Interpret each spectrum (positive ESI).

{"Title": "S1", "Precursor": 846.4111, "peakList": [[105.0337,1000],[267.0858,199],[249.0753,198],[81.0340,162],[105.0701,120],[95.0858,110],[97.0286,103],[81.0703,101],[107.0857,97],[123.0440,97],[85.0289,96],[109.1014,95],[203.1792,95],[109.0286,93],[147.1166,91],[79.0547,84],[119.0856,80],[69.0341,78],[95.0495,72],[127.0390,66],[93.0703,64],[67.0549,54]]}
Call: Tentative composition C40H64NO18+. (p = 0.59). Collision energy 27.5.
Annotated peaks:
- 67.0549 C5H7+
- 69.0341 C4H5O+
- 79.0547 C6H7+
- 81.0340 C5H5O+
- 81.0703 C6H9+
- 85.0289 C4H5O2+
- 93.0703 C7H9+
- 95.0495 C6H7O+
- 95.0858 C7H11+
- 97.0286 C5H5O2+
- 105.0337 C7H5O+
- 105.0701 C8H9+
- 107.0857 C8H11+
- 109.0286 C6H5O2+
- 109.1014 C8H13+
- 119.0856 C9H11+
- 123.0440 C7H7O2+
- 127.0390 C6H7O3+
- 147.1166 C11H15+
- 203.1792 C15H23+
- 249.0753 C13H13O5+
- 267.0858 C13H15O6+

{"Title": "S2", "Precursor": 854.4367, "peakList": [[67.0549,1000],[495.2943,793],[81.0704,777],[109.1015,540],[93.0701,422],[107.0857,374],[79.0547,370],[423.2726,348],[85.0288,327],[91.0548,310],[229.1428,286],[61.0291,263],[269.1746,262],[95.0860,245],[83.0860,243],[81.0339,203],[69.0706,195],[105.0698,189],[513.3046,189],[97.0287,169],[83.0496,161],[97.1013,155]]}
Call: Low-mass fragments fit 109.1015 C8H13+, 107.0857 C8H11+, 105.0698 C8H9+, 97.1013 C7H13+, 97.0287 C5H5O2+, 95.0860 C7H11+, 93.0701 C7H9+, 91.0548 C7H7+, 85.0288 C4H5O2+, 83.0860 C6H11+, 83.0496 C5H7O+, 81.0704 C6H9+, 81.0339 C5H5O+, 79.0547 C6H7+, 69.0706 C5H9+, 67.0549 C5H7+. Collision energy 27.5.

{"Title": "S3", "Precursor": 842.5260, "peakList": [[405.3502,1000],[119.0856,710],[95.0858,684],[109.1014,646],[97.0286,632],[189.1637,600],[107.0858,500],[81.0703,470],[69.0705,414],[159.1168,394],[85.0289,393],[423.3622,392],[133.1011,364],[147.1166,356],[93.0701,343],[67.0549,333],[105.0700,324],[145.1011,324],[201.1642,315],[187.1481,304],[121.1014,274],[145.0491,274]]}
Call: C44H76NO14+; most likely C44H72O14 as [M+NH4]+. No structure assigned. (p = 0.98). Collision energy 27.5.
Annotated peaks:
- 67.0549 C5H7+
- 69.0705 C5H9+
- 81.0703 C6H9+
- 85.0289 C4H5O2+
- 93.0701 C7H9+
- 95.0858 C7H11+
- 97.0286 C5H5O2+
- 105.0700 C8H9+
- 107.0858 C8H11+
- 109.1014 C8H13+
- 119.0856 C9H11+
- 121.1014 C9H13+
- 133.1011 C10H13+
- 145.0491 C6H9O4+
- 145.1011 C11H13+
- 147.1166 C11H15+
- 159.1168 C12H15+
- 187.1481 C14H19+
- 189.1637 C14H21+
- 201.1642 C15H21+
- 423.3622 C30H47O+

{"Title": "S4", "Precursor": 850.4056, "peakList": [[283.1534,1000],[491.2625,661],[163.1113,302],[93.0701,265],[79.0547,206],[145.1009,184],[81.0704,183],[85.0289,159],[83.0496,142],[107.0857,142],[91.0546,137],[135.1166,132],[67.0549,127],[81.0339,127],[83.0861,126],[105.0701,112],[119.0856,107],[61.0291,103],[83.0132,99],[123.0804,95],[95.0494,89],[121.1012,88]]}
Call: C39H64NO19+; most likely C39H60O19 as [M+NH4]+. No structure assigned. (p = 0.81). Collision energy 27.5.
Annotated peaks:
- 61.0291 C2H5O2+
- 67.0549 C5H7+
- 79.0547 C6H7+
- 81.0339 C5H5O+
- 81.0704 C6H9+
- 83.0132 C4H3O2+
- 83.0496 C5H7O+
- 83.0861 C6H11+
- 85.0289 C4H5O2+
- 91.0546 C7H7+
- 93.0701 C7H9+
- 95.0494 C6H7O+
- 105.0701 C8H9+
- 107.0857 C8H11+
- 119.0856 C9H11+
- 121.1012 C9H13+
- 123.0804 C8H11O+
- 135.1166 C10H15+
- 145.1009 C11H13+
- 163.1113 C11H15O+
- 283.1534 C15H23O5+

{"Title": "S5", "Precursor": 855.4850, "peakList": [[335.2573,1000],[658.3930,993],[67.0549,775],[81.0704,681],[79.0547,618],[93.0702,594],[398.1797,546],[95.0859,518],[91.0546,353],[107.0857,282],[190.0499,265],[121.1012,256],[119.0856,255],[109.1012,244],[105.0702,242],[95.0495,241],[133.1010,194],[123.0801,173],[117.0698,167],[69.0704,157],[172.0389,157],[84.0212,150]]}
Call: Low-mass fragments fit 133.1010 C10H13+, 121.1012 C9H13+, 119.0856 C9H11+, 117.0698 C9H9+, 109.1012 C8H13+, 107.0857 C8H11+, 105.0702 C8H9+, 95.0859 C7H11+, 95.0495 C6H7O+, 93.0702 C7H9+, 91.0546 C7H7+, 81.0704 C6H9+, 79.0547 C6H7+, 69.0704 C5H9+, 67.0549 C5H7+. Collision energy 27.5.

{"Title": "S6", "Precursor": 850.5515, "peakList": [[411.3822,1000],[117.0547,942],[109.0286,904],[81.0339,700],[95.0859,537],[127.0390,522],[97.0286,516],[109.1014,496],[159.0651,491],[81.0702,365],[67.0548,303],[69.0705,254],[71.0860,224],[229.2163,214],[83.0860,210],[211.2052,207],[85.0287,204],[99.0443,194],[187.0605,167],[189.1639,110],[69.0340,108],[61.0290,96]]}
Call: Low-mass fragments fit 127.0390 C6H7O3+, 117.0547 C5H9O3+, 109.1014 C8H13+, 109.0286 C6H5O2+, 99.0443 C5H7O2+, 97.0286 C5H5O2+, 95.0859 C7H11+, 85.0287 C4H5O2+, 83.0860 C6H11+, 81.0702 C6H9+, 81.0339 C5H5O+, 71.0860 C5H11+, 69.0705 C5H9+, 69.0340 C4H5O+, 67.0548 C5H7+, 61.0290 C2H5O2+. Collision energy 27.5.

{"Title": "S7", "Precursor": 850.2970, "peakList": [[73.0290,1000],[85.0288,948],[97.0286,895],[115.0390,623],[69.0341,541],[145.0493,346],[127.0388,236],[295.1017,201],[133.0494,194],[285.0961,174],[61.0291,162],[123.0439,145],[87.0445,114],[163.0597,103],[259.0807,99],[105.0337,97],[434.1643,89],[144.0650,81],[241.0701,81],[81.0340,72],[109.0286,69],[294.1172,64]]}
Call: C36H52NO22+; most likely C36H48O22 as [M+NH4]+. No structure assigned. (p = 0.78). Collision energy 27.5.
Annotated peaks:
- 61.0291 C2H5O2+
- 69.0341 C4H5O+
- 73.0290 C3H5O2+
- 81.0340 C5H5O+
- 85.0288 C4H5O2+
- 87.0445 C4H7O2+
- 97.0286 C5H5O2+
- 105.0337 C7H5O+
- 109.0286 C6H5O2+
- 115.0390 C5H7O3+
- 123.0439 C7H7O2+
- 127.0388 C6H7O3+
- 133.0494 C5H9O4+
- 145.0493 C6H9O4+
- 163.0597 C6H11O5+
- 241.0701 C11H13O6+
- 259.0807 C11H15O7+
- 285.0961 C13H17O7+
- 295.1017 C11H19O9+

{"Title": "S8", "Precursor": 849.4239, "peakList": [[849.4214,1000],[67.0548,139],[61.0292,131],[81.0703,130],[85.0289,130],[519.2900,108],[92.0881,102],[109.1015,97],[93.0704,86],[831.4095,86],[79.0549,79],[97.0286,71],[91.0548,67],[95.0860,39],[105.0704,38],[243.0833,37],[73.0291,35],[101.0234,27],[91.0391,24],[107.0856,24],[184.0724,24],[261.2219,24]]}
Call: Tentative composition C42H66NaO16+. (p = 0.51). Collision energy 27.5.
Annotated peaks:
- 61.0292 C2H5O2+
- 67.0548 C5H7+
- 73.0291 C3H5O2+
- 79.0549 C6H7+
- 81.0703 C6H9+
- 85.0289 C4H5O2+
- 91.0391 C3H7O3+
- 91.0548 C7H7+
- 93.0704 C7H9+
- 95.0860 C7H11+
- 97.0286 C5H5O2+
- 101.0234 C4H5O3+
- 105.0704 C8H9+
- 107.0856 C8H11+
- 109.1015 C8H13+
- 184.0724 C9H12O4+•
- 243.0833 C9H16NaO6+
- 261.2219 C18H29O+
- 849.4214 C42H66NaO16+ (precursor)

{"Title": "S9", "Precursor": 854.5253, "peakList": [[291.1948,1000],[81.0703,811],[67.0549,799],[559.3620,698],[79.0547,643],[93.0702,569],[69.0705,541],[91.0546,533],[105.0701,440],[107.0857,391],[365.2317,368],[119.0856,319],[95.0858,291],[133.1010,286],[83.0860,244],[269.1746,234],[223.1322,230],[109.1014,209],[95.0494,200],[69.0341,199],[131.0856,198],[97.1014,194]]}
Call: Low-mass fragments fit 133.1010 C10H13+, 131.0856 C10H11+, 119.0856 C9H11+, 109.1014 C8H13+, 107.0857 C8H11+, 105.0701 C8H9+, 97.1014 C7H13+, 95.0858 C7H11+, 95.0494 C6H7O+, 93.0702 C7H9+, 91.0546 C7H7+, 83.0860 C6H11+, 81.0703 C6H9+, 79.0547 C6H7+, 69.0705 C5H9+, 69.0341 C4H5O+, 67.0549 C5H7+. Collision energy 27.5.

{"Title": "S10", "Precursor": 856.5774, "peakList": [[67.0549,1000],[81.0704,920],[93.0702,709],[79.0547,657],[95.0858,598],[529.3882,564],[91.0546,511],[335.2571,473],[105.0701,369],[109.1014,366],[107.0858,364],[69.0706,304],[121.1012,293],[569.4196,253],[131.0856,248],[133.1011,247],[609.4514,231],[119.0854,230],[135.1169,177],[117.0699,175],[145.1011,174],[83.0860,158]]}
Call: Low-mass fragments fit 145.1011 C11H13+, 135.1169 C10H15+, 133.1011 C10H13+, 131.0856 C10H11+, 121.1012 C9H13+, 119.0854 C9H11+, 117.0699 C9H9+, 109.1014 C8H13+, 107.0858 C8H11+, 105.0701 C8H9+, 95.0858 C7H11+, 93.0702 C7H9+, 91.0546 C7H7+, 83.0860 C6H11+, 81.0704 C6H9+, 79.0547 C6H7+, 69.0706 C5H9+, 67.0549 C5H7+. Collision energy 27.5.

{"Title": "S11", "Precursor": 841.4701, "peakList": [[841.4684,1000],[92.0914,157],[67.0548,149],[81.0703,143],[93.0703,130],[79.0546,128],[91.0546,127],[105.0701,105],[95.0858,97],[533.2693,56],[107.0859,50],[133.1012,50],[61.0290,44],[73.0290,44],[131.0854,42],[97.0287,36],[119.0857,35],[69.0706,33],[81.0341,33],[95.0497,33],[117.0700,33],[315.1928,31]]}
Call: Low-mass fragments fit 133.1012 C10H13+, 131.0854 C10H11+, 119.0857 C9H11+, 117.0700 C9H9+, 107.0859 C8H11+, 105.0701 C8H9+, 97.0287 C5H5O2+, 95.0858 C7H11+, 95.0497 C6H7O+, 93.0703 C7H9+, 91.0546 C7H7+, 81.0703 C6H9+, 81.0341 C5H5O+, 79.0546 C6H7+, 73.0290 C3H5O2+, 69.0706 C5H9+, 67.0548 C5H7+, 61.0290 C2H5O2+. Collision energy 27.5.

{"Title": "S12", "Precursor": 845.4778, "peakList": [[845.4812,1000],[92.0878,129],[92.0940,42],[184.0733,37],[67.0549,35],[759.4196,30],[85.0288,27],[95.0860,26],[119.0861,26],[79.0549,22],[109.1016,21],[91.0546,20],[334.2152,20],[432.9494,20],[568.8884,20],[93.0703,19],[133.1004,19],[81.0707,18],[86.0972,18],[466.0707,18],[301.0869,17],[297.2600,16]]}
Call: Low-mass fragments fit 119.0861 C9H11+, 109.1016 C8H13+, 95.0860 C7H11+, 93.0703 C7H9+, 91.0546 C7H7+, 85.0288 C4H5O2+, 79.0549 C6H7+, 67.0549 C5H7+. Collision energy 27.5.

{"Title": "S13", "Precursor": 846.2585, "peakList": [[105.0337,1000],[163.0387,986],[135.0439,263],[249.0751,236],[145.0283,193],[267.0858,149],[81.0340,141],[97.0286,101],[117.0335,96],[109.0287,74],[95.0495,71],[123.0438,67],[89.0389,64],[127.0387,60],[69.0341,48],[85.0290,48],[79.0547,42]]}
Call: Low-mass fragments fit 109.0287 C6H5O2+, 97.0286 C5H5O2+, 95.0495 C6H7O+, 89.0389 C7H5+, 81.0340 C5H5O+. Collision energy 27.5.

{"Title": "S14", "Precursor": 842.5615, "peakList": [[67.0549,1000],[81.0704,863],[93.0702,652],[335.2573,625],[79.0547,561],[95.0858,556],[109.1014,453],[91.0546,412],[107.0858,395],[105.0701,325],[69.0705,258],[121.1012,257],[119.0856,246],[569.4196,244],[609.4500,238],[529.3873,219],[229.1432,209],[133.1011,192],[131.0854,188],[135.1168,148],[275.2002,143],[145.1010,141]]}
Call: Low-mass fragments fit 145.1010 C11H13+, 135.1168 C10H15+, 133.1011 C10H13+, 131.0854 C10H11+, 121.1012 C9H13+, 119.0856 C9H11+, 109.1014 C8H13+, 107.0858 C8H11+, 105.0701 C8H9+, 95.0858 C7H11+, 93.0702 C7H9+, 91.0546 C7H7+, 81.0704 C6H9+, 79.0547 C6H7+, 69.0705 C5H9+, 67.0549 C5H7+. Collision energy 27.5.

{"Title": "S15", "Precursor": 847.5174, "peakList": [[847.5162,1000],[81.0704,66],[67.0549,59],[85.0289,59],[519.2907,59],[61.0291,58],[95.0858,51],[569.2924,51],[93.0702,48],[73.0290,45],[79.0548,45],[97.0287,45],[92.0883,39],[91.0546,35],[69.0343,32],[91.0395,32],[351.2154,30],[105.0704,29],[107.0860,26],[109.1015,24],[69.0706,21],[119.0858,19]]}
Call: Low-mass fragments fit 119.0858 C9H11+, 109.1015 C8H13+, 107.0860 C8H11+, 105.0704 C8H9+, 97.0287 C5H5O2+, 95.0858 C7H11+, 93.0702 C7H9+, 91.0546 C7H7+, 91.0395 C3H7O3+, 85.0289 C4H5O2+, 81.0704 C6H9+, 79.0548 C6H7+, 73.0290 C3H5O2+, 67.0549 C5H7+, 61.0291 C2H5O2+. Collision energy 27.5.

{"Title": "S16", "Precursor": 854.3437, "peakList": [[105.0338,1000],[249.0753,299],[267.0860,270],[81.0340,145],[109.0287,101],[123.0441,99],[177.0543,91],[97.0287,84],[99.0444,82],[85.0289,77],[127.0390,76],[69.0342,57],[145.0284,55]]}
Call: Tentative composition C40H56NO19+. (p = 0.72). Collision energy 27.5.
Annotated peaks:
- 69.0342 C4H5O+
- 81.0340 C5H5O+
- 85.0289 C4H5O2+
- 97.0287 C5H5O2+
- 99.0444 C5H7O2+
- 105.0338 C7H5O+
- 109.0287 C6H5O2+
- 123.0441 C7H7O2+
- 127.0390 C6H7O3+
- 145.0284 C9H5O2+
- 177.0543 C10H9O3+
- 249.0753 C13H13O5+
- 267.0860 C13H15O6+

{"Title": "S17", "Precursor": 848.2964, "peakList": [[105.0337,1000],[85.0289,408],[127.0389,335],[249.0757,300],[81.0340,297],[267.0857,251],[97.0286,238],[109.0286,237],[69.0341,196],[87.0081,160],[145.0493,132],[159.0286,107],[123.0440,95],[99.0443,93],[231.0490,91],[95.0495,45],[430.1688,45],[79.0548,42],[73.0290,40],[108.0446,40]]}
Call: Tentative composition C40H50NO19+. (p = 0.87). Collision energy 27.5.
Annotated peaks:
- 69.0341 C4H5O+
- 73.0290 C3H5O2+
- 79.0548 C6H7+
- 81.0340 C5H5O+
- 85.0289 C4H5O2+
- 87.0081 C3H3O3+
- 95.0495 C6H7O+
- 97.0286 C5H5O2+
- 99.0443 C5H7O2+
- 105.0337 C7H5O+
- 109.0286 C6H5O2+
- 123.0440 C7H7O2+
- 127.0389 C6H7O3+
- 145.0493 C6H9O4+
- 159.0286 C6H7O5+
- 249.0757 C13H13O5+
- 267.0857 C13H15O6+

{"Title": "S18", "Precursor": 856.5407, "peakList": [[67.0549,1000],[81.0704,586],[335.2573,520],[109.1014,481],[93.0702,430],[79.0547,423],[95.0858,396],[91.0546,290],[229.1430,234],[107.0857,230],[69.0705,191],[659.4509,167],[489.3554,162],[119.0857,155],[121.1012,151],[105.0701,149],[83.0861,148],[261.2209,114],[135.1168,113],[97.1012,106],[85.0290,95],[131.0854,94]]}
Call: Low-mass fragments fit 135.1168 C10H15+, 131.0854 C10H11+, 121.1012 C9H13+, 119.0857 C9H11+, 109.1014 C8H13+, 107.0857 C8H11+, 105.0701 C8H9+, 97.1012 C7H13+, 95.0858 C7H11+, 93.0702 C7H9+, 91.0546 C7H7+, 85.0290 C4H5O2+, 83.0861 C6H11+, 81.0704 C6H9+, 79.0547 C6H7+, 69.0705 C5H9+, 67.0549 C5H7+. Collision energy 27.5.

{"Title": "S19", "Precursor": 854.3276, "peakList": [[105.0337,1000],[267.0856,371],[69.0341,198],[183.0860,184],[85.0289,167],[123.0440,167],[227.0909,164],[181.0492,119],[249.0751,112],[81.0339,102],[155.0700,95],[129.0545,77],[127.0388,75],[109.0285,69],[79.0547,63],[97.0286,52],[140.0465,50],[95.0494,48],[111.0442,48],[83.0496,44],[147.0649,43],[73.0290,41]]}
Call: Low-mass fragments fit 129.0545 C6H9O3+, 127.0388 C6H7O3+, 123.0440 C7H7O2+, 109.0285 C6H5O2+, 97.0286 C5H5O2+, 85.0289 C4H5O2+, 81.0339 C5H5O+, 79.0547 C6H7+, 69.0341 C4H5O+. Collision energy 27.5.

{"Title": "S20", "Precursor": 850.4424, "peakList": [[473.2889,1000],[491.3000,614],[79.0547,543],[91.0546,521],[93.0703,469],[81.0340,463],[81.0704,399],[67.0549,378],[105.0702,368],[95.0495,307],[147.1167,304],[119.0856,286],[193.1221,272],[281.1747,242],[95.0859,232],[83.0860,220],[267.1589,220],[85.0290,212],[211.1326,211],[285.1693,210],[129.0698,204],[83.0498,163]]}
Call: C40H68NO18+; most likely C40H64O18 as [M+NH4]+. No structure assigned. (p = 0.85). Collision energy 27.5.
Annotated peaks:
- 67.0549 C5H7+
- 79.0547 C6H7+
- 81.0340 C5H5O+
- 81.0704 C6H9+
- 83.0498 C5H7O+
- 83.0860 C6H11+
- 85.0290 C4H5O2+
- 91.0546 C7H7+
- 93.0703 C7H9+
- 95.0495 C6H7O+
- 95.0859 C7H11+
- 105.0702 C8H9+
- 119.0856 C9H11+
- 129.0698 C10H9+
- 147.1167 C11H15+
- 193.1221 C12H17O2+
- 211.1326 C12H19O3+
- 267.1589 C15H23O4+
- 281.1747 C16H25O4+
- 285.1693 C15H25O5+
- 473.2889 C28H41O6+
- 491.3000 C28H43O7+

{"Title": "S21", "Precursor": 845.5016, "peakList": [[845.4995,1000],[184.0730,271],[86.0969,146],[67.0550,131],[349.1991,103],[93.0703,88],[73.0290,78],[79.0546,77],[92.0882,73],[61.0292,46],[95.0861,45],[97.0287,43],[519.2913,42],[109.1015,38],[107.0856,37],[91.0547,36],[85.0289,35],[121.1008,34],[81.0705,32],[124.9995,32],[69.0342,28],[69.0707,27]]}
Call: Low-mass fragments fit 121.1008 C9H13+, 109.1015 C8H13+, 107.0856 C8H11+, 97.0287 C5H5O2+, 95.0861 C7H11+, 93.0703 C7H9+, 91.0547 C7H7+, 86.0969 C5H12N+, 85.0289 C4H5O2+, 81.0705 C6H9+, 79.0546 C6H7+, 73.0290 C3H5O2+. Collision energy 27.5.

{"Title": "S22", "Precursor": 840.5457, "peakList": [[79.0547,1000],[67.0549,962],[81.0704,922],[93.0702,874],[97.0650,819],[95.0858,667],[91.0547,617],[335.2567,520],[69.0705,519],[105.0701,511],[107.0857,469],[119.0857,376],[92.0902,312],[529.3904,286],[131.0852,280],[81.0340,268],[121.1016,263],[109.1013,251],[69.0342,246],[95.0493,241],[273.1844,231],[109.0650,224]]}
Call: Low-mass fragments fit 131.0852 C10H11+, 121.1016 C9H13+, 119.0857 C9H11+, 109.1013 C8H13+, 109.0650 C7H9O+, 107.0857 C8H11+, 105.0701 C8H9+, 97.0650 C6H9O+, 95.0858 C7H11+, 95.0493 C6H7O+, 93.0702 C7H9+, 91.0547 C7H7+, 81.0704 C6H9+, 81.0340 C5H5O+, 79.0547 C6H7+, 69.0705 C5H9+, 67.0549 C5H7+. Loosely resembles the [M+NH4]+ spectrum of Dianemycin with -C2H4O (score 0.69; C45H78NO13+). Collision energy 27.5.

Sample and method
Source given for the study: Prunus persica
Mass spectrometer: Q Exactive
Project: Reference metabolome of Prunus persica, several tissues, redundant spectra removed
